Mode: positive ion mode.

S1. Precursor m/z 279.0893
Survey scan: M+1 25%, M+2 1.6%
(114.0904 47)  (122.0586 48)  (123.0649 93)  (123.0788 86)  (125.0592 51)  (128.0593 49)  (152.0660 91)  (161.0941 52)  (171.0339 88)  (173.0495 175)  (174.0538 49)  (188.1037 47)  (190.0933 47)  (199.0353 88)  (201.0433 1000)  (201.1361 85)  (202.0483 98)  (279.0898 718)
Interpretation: Precursor loses C6H6 to 201.0433. Candidate ion formulas, none certain: C12H15N4O2S+ 0.15. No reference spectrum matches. Elutes at 5.7 min. Collision energy 15.

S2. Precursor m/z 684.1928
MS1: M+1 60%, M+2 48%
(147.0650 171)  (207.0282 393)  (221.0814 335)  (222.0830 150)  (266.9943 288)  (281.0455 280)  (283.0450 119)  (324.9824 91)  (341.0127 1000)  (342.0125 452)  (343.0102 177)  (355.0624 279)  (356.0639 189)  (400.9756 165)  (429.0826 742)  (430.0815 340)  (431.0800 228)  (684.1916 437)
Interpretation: Reads as siloxane background ion. This scan alone may not settle the call. Elutes at 5.7 min. Collision energy 15.

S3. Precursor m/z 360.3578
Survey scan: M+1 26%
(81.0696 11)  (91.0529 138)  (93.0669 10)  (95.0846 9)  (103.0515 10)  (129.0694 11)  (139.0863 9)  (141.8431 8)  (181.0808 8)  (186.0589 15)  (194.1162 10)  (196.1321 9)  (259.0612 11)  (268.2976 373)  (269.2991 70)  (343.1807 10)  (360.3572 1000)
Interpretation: Candidate ion formulas, none certain: C25H46N+ 0.13. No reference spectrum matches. Elutes at 5.7 min. Collision energy 15.

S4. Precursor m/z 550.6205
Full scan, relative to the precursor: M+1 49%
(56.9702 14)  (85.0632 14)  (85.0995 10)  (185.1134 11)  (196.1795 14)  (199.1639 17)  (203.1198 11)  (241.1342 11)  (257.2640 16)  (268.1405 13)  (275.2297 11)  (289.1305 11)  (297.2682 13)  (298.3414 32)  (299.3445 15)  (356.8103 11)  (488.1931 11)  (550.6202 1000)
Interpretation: Small ions: 85.0995 C6H13+. No formula scored well. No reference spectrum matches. Elutes at 5.7 min. Collision energy 15.

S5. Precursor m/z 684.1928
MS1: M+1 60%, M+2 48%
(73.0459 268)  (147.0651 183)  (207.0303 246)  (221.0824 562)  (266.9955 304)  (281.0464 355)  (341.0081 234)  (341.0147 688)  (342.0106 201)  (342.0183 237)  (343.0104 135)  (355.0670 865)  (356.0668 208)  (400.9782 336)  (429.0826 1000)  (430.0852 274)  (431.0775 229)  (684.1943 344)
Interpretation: Reads as siloxane background ion. This scan alone may not settle the call. Elutes at 5.7 min. Collision energy 15.

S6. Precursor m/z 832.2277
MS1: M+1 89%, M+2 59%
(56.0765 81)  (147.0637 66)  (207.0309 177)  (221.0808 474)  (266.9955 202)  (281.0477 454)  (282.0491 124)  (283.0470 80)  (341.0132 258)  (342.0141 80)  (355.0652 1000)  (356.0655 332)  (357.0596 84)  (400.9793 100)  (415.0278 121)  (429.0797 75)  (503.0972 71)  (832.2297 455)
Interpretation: Reads as siloxane background ion. Elutes at 5.7 min. Collision energy 15.

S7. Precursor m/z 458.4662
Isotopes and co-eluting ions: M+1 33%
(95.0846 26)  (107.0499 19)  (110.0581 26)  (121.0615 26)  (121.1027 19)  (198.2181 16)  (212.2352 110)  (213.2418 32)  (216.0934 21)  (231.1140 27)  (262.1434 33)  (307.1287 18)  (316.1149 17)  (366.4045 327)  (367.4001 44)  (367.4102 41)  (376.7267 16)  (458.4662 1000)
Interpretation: Precursor loses C3H9NO2 to 367.4001. Candidate ion formulas, none certain: C32H60N+ 0.17. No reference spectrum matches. Elutes at 5.8 min. Collision energy 15.

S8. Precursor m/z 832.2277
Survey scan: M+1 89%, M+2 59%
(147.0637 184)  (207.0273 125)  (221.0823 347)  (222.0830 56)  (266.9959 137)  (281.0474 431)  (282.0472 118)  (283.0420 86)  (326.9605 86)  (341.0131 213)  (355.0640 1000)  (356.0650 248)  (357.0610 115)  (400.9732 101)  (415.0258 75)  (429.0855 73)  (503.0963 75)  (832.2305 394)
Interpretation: Reads as siloxane background ion. Elutes at 5.8 min. Collision energy 15.

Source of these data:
Acquired on: Waters SYNAPT G2-S
